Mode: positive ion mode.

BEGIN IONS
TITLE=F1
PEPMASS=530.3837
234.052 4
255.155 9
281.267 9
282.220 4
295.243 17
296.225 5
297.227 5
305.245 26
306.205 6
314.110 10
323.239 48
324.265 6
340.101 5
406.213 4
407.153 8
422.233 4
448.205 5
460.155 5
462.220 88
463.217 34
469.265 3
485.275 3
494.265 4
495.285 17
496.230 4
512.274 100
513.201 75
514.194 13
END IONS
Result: Tentative composition C32H52NO5+. Much of the strong signal is not assigned to this ion. Eluted at 722 s.

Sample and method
Organism or sample type: Fungi
Acquired on: amaZon X
Preparation in this study: Crude extracts of fungal strains in pure culture analysed by UPLC-ESI-MS/MS on an amaZon X ion trap.
Sample: material: crude extract of pure fungal culture; method: UPLC-ESI-MS/MS, amaZon X; setting: root endosphere isolate
Title: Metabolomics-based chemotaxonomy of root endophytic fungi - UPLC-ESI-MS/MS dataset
Tags: Endophytes, Fungi
Accession: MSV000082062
